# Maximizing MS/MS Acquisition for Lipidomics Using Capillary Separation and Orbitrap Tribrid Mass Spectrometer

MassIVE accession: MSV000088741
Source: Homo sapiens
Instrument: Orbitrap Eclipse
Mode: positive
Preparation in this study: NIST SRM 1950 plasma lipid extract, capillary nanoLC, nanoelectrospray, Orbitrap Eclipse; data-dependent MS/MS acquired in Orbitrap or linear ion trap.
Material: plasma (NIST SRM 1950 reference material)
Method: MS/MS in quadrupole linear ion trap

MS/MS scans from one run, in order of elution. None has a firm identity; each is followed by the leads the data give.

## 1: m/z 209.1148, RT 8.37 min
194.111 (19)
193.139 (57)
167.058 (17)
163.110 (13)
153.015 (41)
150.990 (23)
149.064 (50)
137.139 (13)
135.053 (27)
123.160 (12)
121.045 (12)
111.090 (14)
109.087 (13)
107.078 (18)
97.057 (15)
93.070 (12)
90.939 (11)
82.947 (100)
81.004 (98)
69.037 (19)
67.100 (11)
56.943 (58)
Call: Neutral losses: CH2O2 to 163.110. Formula: undetermined. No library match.

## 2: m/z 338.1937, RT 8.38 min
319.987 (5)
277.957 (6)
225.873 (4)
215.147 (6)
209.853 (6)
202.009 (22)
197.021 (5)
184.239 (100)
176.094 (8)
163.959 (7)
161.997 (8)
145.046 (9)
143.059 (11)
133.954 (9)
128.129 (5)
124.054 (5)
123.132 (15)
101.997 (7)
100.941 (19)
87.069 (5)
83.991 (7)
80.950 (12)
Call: The ion is C16H29NNaO5+. Another ion of the same compound would help confirm this. Much of the strong signal is not assigned to this ion.

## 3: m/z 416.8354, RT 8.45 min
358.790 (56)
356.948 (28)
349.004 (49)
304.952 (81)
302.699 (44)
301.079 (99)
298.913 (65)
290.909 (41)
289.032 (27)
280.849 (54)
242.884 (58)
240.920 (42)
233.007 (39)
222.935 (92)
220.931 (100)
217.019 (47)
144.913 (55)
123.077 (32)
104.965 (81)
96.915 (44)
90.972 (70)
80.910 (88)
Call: Likely inorganic or metal-containing ion.

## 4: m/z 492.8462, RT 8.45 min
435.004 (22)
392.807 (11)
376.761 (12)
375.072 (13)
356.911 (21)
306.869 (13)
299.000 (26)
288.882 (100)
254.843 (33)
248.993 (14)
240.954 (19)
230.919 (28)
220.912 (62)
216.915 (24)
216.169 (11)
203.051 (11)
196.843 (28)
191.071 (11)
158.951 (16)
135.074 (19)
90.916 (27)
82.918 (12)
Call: Likely inorganic or metal-containing ion.

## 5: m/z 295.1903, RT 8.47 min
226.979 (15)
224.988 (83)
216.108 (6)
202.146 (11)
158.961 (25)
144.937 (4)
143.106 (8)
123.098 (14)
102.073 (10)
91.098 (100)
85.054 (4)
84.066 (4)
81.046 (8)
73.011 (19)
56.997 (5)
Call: Formula: undetermined. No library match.

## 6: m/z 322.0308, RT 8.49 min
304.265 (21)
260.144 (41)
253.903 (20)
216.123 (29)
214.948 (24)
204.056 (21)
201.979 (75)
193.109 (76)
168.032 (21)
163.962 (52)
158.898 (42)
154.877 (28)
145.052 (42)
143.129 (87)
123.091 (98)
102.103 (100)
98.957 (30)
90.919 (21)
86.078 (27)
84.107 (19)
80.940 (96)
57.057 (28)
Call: Formula: undetermined. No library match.

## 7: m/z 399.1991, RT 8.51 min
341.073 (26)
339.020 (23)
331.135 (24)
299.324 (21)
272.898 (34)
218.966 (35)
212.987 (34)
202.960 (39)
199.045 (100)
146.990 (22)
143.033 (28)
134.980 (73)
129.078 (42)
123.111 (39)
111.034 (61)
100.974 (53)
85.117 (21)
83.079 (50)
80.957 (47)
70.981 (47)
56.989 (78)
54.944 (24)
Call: Neutral losses: C5H8 to 331.135. Formula: undetermined. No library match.

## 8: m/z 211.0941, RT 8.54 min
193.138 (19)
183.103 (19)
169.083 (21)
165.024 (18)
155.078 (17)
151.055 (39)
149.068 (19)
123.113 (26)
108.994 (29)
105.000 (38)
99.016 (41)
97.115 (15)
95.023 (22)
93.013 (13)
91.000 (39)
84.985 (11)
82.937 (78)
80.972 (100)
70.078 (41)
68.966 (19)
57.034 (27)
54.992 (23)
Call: Neutral losses: C2H2O to 169.083. Formula: undetermined. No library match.

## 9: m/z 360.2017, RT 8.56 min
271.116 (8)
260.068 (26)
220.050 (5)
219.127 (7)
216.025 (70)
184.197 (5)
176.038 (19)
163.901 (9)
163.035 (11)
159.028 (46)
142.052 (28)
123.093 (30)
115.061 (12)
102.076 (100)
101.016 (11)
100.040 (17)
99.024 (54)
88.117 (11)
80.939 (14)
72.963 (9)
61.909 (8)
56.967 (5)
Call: Ion formula probably C17H30NO7+.

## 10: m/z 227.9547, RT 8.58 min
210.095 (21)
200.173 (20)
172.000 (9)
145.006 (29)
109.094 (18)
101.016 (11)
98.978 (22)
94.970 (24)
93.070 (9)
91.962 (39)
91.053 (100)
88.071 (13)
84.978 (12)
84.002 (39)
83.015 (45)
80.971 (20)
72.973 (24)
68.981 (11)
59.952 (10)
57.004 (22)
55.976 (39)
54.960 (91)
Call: Formula: undetermined. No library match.

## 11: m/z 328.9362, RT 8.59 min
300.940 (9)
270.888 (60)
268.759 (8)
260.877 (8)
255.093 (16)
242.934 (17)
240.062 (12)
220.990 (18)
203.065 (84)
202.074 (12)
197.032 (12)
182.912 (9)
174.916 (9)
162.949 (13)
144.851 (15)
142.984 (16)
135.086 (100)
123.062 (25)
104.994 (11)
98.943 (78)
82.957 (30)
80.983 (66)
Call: Neutral losses: C3H2O3 to 242.934. Formula: undetermined. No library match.

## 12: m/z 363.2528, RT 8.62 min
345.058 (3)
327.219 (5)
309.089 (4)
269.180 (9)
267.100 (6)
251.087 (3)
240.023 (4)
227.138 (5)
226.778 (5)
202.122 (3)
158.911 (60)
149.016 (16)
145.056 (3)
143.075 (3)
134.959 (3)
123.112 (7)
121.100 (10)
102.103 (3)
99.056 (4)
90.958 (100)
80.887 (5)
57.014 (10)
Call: Ion formula probably C22H35O4+. Much of the strong signal is not assigned to this ion.

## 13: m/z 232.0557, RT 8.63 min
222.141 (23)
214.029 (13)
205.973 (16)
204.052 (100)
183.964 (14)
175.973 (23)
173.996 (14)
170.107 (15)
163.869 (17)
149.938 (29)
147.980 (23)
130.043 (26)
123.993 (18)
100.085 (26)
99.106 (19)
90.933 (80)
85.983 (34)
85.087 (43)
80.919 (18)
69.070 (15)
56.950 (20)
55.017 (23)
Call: Formula: undetermined. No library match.

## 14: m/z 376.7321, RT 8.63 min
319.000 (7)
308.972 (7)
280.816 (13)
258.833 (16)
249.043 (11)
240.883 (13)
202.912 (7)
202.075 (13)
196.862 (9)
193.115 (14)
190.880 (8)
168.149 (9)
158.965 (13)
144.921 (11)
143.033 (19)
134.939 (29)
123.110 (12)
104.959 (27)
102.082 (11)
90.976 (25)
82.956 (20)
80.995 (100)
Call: Likely inorganic or metal-containing ion.

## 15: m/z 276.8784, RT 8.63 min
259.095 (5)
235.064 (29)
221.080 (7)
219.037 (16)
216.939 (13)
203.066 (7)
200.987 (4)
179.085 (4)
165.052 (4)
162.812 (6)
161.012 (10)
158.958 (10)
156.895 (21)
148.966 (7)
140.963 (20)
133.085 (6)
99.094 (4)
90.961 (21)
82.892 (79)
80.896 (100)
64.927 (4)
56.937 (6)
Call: Likely inorganic or metal-containing ion.

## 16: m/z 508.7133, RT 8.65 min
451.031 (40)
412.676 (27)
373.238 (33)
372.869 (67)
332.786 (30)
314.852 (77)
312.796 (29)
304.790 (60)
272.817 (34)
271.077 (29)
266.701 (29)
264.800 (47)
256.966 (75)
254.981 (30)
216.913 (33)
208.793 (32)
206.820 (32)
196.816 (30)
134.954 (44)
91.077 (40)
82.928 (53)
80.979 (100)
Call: Likely inorganic or metal-containing ion.

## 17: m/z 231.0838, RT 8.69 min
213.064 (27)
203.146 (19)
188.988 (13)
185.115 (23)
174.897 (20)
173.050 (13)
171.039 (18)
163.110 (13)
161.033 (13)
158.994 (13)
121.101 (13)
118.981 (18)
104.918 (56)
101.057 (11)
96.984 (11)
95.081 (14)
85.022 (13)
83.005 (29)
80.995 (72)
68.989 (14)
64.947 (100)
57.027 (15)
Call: Formula: undetermined. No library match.

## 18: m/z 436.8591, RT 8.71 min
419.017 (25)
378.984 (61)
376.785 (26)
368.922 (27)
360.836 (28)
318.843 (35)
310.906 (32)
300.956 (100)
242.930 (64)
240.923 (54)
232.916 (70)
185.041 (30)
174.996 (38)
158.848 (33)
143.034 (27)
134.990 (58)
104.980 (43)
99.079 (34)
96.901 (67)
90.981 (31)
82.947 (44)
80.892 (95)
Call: Likely inorganic or metal-containing ion.

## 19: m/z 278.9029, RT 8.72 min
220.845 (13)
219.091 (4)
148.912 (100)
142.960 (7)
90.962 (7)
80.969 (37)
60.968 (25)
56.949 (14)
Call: Ion formula probably C5H6BrNaO5P+.

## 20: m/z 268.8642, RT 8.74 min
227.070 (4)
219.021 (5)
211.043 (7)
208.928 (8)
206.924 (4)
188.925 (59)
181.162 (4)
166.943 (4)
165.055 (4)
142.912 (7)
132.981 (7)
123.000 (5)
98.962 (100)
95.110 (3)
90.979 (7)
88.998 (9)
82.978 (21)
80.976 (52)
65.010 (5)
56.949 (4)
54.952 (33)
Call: Likely inorganic or metal-containing ion.

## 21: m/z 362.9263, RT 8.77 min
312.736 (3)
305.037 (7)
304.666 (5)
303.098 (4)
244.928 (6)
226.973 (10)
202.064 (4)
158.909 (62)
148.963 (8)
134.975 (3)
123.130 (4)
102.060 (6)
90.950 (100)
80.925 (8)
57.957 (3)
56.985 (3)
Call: Likely inorganic or metal-containing ion.

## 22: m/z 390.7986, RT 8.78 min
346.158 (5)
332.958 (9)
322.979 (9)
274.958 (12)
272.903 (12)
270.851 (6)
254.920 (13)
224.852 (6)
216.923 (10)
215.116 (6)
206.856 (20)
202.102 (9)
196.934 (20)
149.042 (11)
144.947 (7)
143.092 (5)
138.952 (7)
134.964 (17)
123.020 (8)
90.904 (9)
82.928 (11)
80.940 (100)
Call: Likely inorganic or metal-containing ion.
